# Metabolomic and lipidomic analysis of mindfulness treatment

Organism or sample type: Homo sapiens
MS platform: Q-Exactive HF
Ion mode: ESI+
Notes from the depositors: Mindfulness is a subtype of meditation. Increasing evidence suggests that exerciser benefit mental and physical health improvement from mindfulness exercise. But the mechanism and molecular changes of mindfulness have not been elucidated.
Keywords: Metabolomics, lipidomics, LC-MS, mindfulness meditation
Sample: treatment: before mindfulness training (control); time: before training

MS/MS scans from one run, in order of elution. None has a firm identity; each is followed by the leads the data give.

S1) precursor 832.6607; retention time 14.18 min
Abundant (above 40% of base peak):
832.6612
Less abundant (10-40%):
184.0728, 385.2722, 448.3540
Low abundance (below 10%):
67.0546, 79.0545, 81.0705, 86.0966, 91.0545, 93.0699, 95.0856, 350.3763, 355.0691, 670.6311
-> By mass alone: 95.0856 C7H11+, 93.0699 C7H9+, 91.0545 C7H7+, 86.0966 C5H12N+, 81.0705 C6H9+, 79.0545 C6H7+, 67.0546 C5H7+. No formula scored well. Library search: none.

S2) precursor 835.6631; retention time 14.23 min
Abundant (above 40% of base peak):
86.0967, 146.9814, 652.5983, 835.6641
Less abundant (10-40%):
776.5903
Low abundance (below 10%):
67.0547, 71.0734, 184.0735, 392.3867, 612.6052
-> The ion is C47H93N2NaO6P+.

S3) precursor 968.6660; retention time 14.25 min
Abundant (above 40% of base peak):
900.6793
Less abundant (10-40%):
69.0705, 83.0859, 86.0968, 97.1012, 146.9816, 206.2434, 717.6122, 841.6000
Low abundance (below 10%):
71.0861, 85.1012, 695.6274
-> By mass alone: 97.1012 C7H13+, 86.0968 C5H12N+, 83.0859 C6H11+, 69.0705 C5H9+. No formula scored well. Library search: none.

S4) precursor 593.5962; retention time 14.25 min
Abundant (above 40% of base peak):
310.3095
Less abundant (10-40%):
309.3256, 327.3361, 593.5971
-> The ion is C38H77N2O2+.

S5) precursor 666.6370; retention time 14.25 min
Abundant (above 40% of base peak):
60.0450 [C2H6NO+], 264.2685 [C18H34N+], 282.2782, 300.2884, 648.6289 [C42H82NO3+ loss of H2O], 666.6386 [C42H84NO4+ (precursor)]
Less abundant (10-40%):
67.0548 [C5H7+], 69.0704 [C5H9+], 81.0705 [C6H9+], 83.0858 [C6H11+], 95.0859 [C7H11+], 97.1015 [C7H13+], 109.1015 [C8H13+], 367.3207 [C23H43O3+]
-> A weak lead: Cer 42:1;O3, C42H83NO4, [M+H]+.

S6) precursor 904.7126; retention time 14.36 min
Abundant (above 40% of base peak):
184.0727 [C5H15NO4P+]
Less abundant (10-40%):
86.0967 [C5H12N+], 904.7119 [C54H99NO7P+ (precursor)]
Low abundance (below 10%):
124.9996 [C2H6O4P+]
-> Ion C54H99NO7P+, likely [M+H]+ of C54H98NO7P; structure open.

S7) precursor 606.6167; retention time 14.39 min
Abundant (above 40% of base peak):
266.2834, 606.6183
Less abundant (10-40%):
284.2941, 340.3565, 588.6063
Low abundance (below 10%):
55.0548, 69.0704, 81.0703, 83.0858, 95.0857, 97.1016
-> The ion is C40H80NO2+.

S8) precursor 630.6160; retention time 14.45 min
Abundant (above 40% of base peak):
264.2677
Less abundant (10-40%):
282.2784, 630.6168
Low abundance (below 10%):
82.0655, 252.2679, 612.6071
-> The ion is C42H80NO2+.

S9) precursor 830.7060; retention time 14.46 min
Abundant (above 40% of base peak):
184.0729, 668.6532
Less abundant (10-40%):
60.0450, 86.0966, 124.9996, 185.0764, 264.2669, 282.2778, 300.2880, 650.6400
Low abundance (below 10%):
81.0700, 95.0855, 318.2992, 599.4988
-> By mass alone: 95.0855 C7H11+, 86.0966 C5H12N+, 81.0700 C6H9+, 60.0450 C2H6NO+. No formula scored well. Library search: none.

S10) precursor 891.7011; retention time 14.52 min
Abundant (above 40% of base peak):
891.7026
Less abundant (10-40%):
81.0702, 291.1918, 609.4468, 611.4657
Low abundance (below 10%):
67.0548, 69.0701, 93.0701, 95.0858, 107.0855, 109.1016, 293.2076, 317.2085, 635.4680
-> By mass alone: 109.1016 C8H13+, 107.0855 C8H11+, 95.0858 C7H11+, 93.0701 C7H9+, 81.0702 C6H9+, 69.0701 C5H9+, 67.0548 C5H7+. No formula scored well. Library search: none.

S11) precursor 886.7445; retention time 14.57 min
Abundant (above 40% of base peak):
81.0703 [C6H9+], 95.0858 [C7H11+], 589.4813 [C37H65O5+], 599.4999
Less abundant (10-40%):
67.0547 [C5H7+], 69.0704 [C5H9+], 79.0546 [C6H7+], 83.0859 [C6H11+], 93.0697 [C7H9+], 109.1010 [C8H13+], 121.1005 [C9H13+], 575.5009, 587.4652, 613.4759
-> Tentative composition C55H100NO7+.

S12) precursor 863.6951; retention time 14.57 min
Abundant (above 40% of base peak):
86.0968 [C5H12N+], 680.6280, 863.6956 [C49H97N2NaO6P+ (precursor)]
Less abundant (10-40%):
95.0856 [C7H11+], 146.9812, 804.6147
Low abundance (below 10%):
67.0546 [C5H7+], 69.0703 [C5H9+], 81.0700 [C6H9+], 119.0852 [C9H11+], 121.1007 [C9H13+], 473.5051, 563.4619 [C35H64O3P+], 640.6353 [C42H83NNaO+]
-> Ion C49H97N2NaO6P+, likely [M+Na]+ of C49H97N2O6P; structure open. Class: Sphingolipids.

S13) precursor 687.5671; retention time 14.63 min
Abundant (above 40% of base peak):
687.5663 [C45H76NaO3+ (precursor)]
Less abundant (10-40%):
301.2128, 319.2235 [C18H32NaO3+]
Low abundance (below 10%):
81.0701 [C6H9+], 95.0854 [C7H11+], 147.1167, 161.1329, 249.1124
-> Ion C45H76NaO3+, likely [M+Na]+ of C45H76O3; structure open. Class: Steroids and steroid derivatives.

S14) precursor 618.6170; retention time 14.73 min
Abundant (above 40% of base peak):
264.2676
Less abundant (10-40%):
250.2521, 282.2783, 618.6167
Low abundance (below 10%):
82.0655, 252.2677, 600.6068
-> The ion is C41H80NO2+.

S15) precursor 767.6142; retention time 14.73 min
Abundant (above 40% of base peak):
767.6140 [C47H84NaO6+ (precursor)]
Less abundant (10-40%):
81.0702 [C6H9+], 95.0858 [C7H11+]
Low abundance (below 10%):
57.0705 [C4H9+], 67.0548 [C5H7+], 69.0704 [C5H9+], 71.0860 [C5H11+], 83.0859 [C6H11+], 109.1014 [C8H13+], 135.1162 [C10H15+], 308.2941, 309.2979, 465.3951 [C29H53O4+], 487.3780
-> Tentative composition C47H84NaO6+.

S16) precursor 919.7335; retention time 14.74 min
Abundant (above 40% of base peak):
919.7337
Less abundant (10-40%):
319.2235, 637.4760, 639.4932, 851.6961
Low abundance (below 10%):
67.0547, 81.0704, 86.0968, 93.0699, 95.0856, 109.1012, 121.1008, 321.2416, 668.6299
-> By mass alone: 121.1008 C9H13+, 109.1012 C8H13+, 95.0856 C7H11+, 93.0699 C7H9+, 86.0968 C5H12N+, 81.0704 C6H9+, 67.0547 C5H7+. No formula scored well. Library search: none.

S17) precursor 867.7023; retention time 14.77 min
Abundant (above 40% of base peak):
867.7017 [C53H96NaO7+ (precursor)]
Less abundant (10-40%):
95.0857 [C7H11+], 293.2090 [C16H30NaO3+], 611.4606
Low abundance (below 10%):
67.0546 [C5H7+], 71.0859 [C5H11+], 79.0549 [C6H7+], 81.0701 [C6H9+], 97.1013 [C7H13+], 123.1161 [C9H15+], 214.0845 [C10H14O5+•], 319.2264 [C20H31O3+], 585.4410, 587.4617
-> Tentative composition C53H96NaO7+.

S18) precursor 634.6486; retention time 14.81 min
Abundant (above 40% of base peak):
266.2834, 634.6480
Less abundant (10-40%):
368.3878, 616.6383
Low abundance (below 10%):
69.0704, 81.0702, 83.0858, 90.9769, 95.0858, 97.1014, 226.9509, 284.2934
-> The ion is C42H84NO2+.

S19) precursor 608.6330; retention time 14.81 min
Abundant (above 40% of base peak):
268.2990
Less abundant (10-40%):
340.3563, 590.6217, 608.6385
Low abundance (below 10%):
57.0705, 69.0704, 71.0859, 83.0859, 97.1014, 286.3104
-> The ion is C40H82NO2+.

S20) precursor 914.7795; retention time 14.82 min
Abundant (above 40% of base peak):
67.0547 [C5H7+], 81.0703 [C6H9+], 95.0856 [C7H11+], 109.1011 [C8H13+], 601.5182 [C39H69O4+], 615.4963, 617.5122
Less abundant (10-40%):
69.0703 [C5H9+], 79.0545 [C6H7+], 83.0859 [C6H11+], 93.0701 [C7H9+], 107.0857 [C8H11+], 121.1007 [C9H13+], 599.5023 [C39H67O4+]
-> The ion is C57H104NO7+. Class: Glycerolipids.

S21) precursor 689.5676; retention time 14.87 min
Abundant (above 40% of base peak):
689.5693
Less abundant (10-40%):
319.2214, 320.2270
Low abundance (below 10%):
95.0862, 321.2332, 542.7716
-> Tentative composition C41H78NaO6+. Another ion of the same compound would help confirm this.

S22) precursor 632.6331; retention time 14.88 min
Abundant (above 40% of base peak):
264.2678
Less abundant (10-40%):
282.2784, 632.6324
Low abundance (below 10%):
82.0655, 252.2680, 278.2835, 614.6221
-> The ion is C42H82NO2+.

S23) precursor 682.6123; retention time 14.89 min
Abundant (above 40% of base peak):
369.3507 [C27H45+]
Less abundant (10-40%):
60.0450, 95.0860 [C7H11+], 147.1165 [C11H15+], 664.6546
Low abundance (below 10%):
57.0703 [C4H9+], 81.0705 [C6H9+], 97.1015 [C7H13+], 109.1014 [C8H13+], 133.1019 [C10H13+], 135.1166 [C10H15+], 161.1323 [C12H17+], 264.2685 [C18H34N+], 282.2775
-> The ion is C45H80NO3+. Class: Steroids and steroid derivatives. This scan alone may not settle the call.

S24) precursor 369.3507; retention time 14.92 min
Abundant (above 40% of base peak):
369.3499 [C27H45+ (precursor)]
Less abundant (10-40%):
81.0701 [C6H9+], 95.0857 [C7H11+], 109.1011 [C8H13+], 135.1161 [C10H15+], 147.1169 [C11H15+], 161.1317, 175.1476 [C13H19+ loss of C14H26], 206.9485
Low abundance (below 10%):
83.0857 [C6H11+], 93.0698 [C7H9+], 107.0855 [C8H11+], 133.1004 [C10H13+], 149.1315
-> The ion is C27H45+. Class: Steroids and steroid derivatives.
Possible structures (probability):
  0.18 Cholestan-3-One, CC(C)CCCC(C)C1CCC2C3CCC4CC(=O)CCC4(C)C3CCC12C as [M+H-H2O]+
  0.07 5-beta-cholestan-3-beta,6-beta-diol, CC(C)CCCC(C)C1CCC2C3CC(O)C4CC(O)CCC4(C)C3CCC12C as [M+H-2H2O]+
  0.06 5beta-cholestane-3alpha,7alpha-diol, CC(C)CCCC(C)C1CCC2C3C(O)CC4CC(O)CCC4(C)C3CCC12C as [M+H-2H2O]+
  0.06 5alpha-Hydroxycholesterol, CC(C)CCCC(C)C1CCC2C3CCC4(O)CC(O)CCC4(C)C3CCC12C as [M+H-2H2O]+
  0.05 CC(C)CCCC(C)C1CCC2C3CCC4CC(O)CC(O)C4(C)C3CCC12C as [M+H-2H2O]+
  0.58 other

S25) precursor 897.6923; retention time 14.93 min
Abundant (above 40% of base peak):
897.6970 [C57H94NaO6+ (precursor)]
Less abundant (10-40%):
81.0703 [C6H9+], 93.0701 [C7H9+], 95.0857 [C7H11+]
Low abundance (below 10%):
67.0547 [C5H7+], 69.0704 [C5H9+], 79.0547 [C6H7+], 107.0857 [C8H11+], 109.1012 [C8H13+], 121.1011 [C9H13+], 135.1161 [C10H15+], 597.4865, 615.5005 [C39H67O5+], 619.4673
-> Ion C57H94NaO6+, likely [M+Na]+ of C57H94O6; structure open. Class: Glycerolipids.

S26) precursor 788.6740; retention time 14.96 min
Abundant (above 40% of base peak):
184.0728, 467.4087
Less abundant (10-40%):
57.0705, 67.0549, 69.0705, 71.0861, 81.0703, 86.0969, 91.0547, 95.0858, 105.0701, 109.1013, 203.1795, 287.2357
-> By mass alone: 109.1013 C8H13+, 105.0701 C8H9+, 95.0858 C7H11+, 91.0547 C7H7+, 86.0969 C5H12N+, 81.0703 C6H9+, 71.0861 C5H11+, 69.0705 C5H9+, 67.0549 C5H7+, 57.0705 C4H9+. No formula scored well. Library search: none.

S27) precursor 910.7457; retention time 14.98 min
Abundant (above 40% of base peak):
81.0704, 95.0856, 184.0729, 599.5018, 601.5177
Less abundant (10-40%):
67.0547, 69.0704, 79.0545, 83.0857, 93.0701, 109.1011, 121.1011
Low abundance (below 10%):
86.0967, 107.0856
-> By mass alone: 121.1011 C9H13+, 109.1011 C8H13+, 107.0856 C8H11+, 95.0856 C7H11+, 93.0701 C7H9+, 86.0967 C5H12N+, 83.0857 C6H11+, 81.0704 C6H9+, 79.0545 C6H7+, 69.0704 C5H9+, 67.0547 C5H7+. No formula scored well. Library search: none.

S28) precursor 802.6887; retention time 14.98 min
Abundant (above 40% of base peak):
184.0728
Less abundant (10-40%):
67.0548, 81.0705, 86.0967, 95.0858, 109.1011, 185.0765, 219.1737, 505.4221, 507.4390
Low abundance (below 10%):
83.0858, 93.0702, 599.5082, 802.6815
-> By mass alone: 109.1011 C8H13+, 95.0858 C7H11+, 93.0702 C7H9+, 86.0967 C5H12N+, 83.0858 C6H11+, 81.0705 C6H9+, 67.0548 C5H7+. No formula scored well. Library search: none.

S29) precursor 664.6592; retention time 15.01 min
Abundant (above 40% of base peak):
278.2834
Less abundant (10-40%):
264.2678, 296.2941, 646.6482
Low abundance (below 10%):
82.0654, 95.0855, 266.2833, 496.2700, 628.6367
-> The ion is C43H86NO3+.
